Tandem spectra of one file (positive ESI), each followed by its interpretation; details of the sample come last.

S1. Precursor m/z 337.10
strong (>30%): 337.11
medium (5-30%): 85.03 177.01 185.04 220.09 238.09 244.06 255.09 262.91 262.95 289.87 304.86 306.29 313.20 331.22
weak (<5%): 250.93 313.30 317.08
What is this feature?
Ion formula probably C18H18NaO5+. Another ion of the same compound would help confirm this. Elutes at 3.3 min.

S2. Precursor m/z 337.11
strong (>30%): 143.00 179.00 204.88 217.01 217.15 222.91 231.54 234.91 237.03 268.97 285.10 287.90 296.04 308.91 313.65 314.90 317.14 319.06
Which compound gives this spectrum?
Ion formula C18H18NaO5+; adduct and structure open. Another ion of the same compound would help confirm this. Elutes at 3.3 min.

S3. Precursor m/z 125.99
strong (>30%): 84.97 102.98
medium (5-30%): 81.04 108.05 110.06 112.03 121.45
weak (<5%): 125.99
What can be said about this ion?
Reads as inorganic or metal-containing ion. This scan alone may not settle the call. (p = 0.56). Elutes at 3.6 min.

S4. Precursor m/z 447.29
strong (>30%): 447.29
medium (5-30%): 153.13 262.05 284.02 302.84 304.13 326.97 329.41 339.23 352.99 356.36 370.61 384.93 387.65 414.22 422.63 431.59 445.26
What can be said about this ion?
Ion formula probably C21H44NaO8+. Another ion of the same compound would help confirm this. Elutes at 3.9 min.

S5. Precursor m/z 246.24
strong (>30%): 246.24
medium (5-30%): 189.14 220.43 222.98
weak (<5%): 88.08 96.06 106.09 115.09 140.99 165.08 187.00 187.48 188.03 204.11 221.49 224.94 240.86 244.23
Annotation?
Ion formula probably C14H32NO2+. This scan alone may not settle the call. Elutes at 4.0 min.

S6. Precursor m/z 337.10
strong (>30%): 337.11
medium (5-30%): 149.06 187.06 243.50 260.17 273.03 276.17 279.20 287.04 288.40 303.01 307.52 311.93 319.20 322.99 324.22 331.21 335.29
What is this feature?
Ion formula probably C18H18NaO5+. Another ion of the same compound would help confirm this. Elutes at 4.8 min.

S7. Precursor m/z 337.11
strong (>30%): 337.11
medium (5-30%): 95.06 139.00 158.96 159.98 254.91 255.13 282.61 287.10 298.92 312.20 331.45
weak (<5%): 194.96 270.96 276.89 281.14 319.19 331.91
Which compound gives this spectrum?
Ion formula C20H17O5+; adduct and structure open. This scan alone may not settle the call. Elutes at 5.0 min.

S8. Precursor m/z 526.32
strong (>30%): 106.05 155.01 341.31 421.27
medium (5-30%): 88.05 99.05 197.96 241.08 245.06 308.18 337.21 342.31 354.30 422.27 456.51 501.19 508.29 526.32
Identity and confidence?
Ion formula C24H49NO9P+; adduct and structure open. This scan alone may not settle the call. Elutes at 5.2 min.

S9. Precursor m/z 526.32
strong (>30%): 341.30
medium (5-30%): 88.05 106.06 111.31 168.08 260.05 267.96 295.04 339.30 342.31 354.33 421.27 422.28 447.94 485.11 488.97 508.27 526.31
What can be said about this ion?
Ion formula C24H49NO9P+; adduct and structure open. This scan alone may not settle the call. (p = 0.94). Elutes at 5.2 min.

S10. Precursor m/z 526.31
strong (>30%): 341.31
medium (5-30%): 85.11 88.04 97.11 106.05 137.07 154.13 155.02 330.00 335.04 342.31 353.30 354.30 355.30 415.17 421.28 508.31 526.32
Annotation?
Tentatively the lipid LPS 18:0 (C24H48NO9P, [M+H]+). This scan alone may not settle the call. (p = 0.51). Elutes at 5.3 min.

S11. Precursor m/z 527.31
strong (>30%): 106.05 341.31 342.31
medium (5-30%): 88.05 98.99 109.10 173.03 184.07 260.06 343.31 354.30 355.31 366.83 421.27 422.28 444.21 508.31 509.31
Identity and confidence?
Ion formula probably C26H49NaO7P+. Another ion of the same compound would help confirm this. Elutes at 5.3 min.

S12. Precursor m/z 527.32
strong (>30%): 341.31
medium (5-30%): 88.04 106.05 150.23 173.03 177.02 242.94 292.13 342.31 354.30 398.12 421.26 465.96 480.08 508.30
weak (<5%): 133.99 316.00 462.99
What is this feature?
Tentatively the lipid LPS 18:0 (C24H48NO9P, [M+H]+). What was isolated is the M+1 isotope of that ion. (p = 0.60). Elutes at 5.3 min.

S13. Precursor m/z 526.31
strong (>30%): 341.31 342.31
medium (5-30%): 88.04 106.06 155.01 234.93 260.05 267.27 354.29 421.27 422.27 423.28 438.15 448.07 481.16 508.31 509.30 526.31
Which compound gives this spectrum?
Tentatively the lipid LPS 18:0 (C24H48NO9P, [M+H]+). This scan alone may not settle the call. (p = 0.67). Elutes at 5.3 min.

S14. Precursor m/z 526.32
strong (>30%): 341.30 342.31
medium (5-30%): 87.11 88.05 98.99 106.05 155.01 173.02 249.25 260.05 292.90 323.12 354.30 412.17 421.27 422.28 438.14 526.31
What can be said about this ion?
Tentatively the lipid LPS 18:0 (C24H48NO9P, [M+H]+). This scan alone may not settle the call. (p = 0.68). Elutes at 5.4 min.

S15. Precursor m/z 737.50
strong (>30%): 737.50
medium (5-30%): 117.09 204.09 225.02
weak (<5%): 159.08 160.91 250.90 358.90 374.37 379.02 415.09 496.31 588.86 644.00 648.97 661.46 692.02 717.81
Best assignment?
Ion formula C36H74NaO13+; adduct and structure open. Another ion of the same compound would help confirm this. Elutes at 5.4 min.

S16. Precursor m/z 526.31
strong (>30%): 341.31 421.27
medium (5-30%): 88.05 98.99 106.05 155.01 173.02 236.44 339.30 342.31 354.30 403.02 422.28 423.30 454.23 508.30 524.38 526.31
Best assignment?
Probably LPS 18:0, C24H48NO9P, as [M+H]+. This scan alone may not settle the call. (p = 0.72). Elutes at 5.5 min.

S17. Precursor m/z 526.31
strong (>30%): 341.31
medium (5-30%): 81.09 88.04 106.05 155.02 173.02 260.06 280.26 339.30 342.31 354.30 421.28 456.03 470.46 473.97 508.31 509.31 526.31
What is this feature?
Probably LPS 18:0, C24H48NO9P, as [M+H]+. This scan alone may not settle the call. (p = 0.75). Elutes at 5.5 min.

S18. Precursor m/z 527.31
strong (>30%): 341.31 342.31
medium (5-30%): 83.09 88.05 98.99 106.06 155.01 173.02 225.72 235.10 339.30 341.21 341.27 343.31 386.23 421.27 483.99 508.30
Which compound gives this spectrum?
Ion formula C26H49NaO7P+; adduct and structure open. Another ion of the same compound would help confirm this. (p = 0.90). Elutes at 5.5 min.

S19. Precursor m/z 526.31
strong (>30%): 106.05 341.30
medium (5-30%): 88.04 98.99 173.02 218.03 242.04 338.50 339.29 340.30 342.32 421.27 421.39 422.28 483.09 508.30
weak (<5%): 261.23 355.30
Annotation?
Tentatively the lipid LPS 18:0 (C24H48NO9P, [M+H]+). This scan alone may not settle the call. (p = 0.68). Elutes at 5.6 min.

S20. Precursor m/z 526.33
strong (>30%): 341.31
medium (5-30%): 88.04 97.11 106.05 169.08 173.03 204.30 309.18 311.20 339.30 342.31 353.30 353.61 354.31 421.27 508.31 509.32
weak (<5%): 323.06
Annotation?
Ion formula probably C28H49NO6P+. Another ion of the same compound would help confirm this. (p = 0.70). Elutes at 5.6 min.

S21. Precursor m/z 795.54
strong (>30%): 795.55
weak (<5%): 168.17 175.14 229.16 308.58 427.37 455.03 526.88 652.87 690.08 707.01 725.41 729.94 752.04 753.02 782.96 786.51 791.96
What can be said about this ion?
Ion formula probably C39H80NaO14+. Another ion of the same compound would help confirm this. Elutes at 5.7 min.

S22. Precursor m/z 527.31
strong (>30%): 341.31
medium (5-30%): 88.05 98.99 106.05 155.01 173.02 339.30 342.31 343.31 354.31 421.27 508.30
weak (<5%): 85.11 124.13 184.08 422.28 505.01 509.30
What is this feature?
Ion formula probably C26H49NaO7P+. Another ion of the same compound would help confirm this. (p = 0.88). Elutes at 5.7 min.

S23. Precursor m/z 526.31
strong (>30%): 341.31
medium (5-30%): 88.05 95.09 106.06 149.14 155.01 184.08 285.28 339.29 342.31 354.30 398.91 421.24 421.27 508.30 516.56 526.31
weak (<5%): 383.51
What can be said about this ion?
Tentatively the lipid LPS 18:0 (C24H48NO9P, [M+H]+). This scan alone may not settle the call. (p = 0.51). Elutes at 5.8 min.

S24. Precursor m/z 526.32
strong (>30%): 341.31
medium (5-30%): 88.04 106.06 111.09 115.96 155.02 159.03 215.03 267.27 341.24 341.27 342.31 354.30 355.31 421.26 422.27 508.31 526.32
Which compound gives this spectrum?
Probably LPS 18:0, C24H48NO9P, as [M+H]+. This scan alone may not settle the call. (p = 0.73). Elutes at 5.8 min.

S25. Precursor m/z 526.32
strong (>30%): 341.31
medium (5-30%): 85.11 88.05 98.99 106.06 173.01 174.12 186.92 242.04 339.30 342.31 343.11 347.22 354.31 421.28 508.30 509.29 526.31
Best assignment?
Probably LPS 18:0, C24H48NO9P, as [M+H]+. This scan alone may not settle the call. (p = 0.74). Elutes at 5.9 min.

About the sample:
Instrument: impact
Sample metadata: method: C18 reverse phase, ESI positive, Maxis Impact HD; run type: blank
Data set: Malawi Legume Study
Tags: Stool, metabolomics
MassIVE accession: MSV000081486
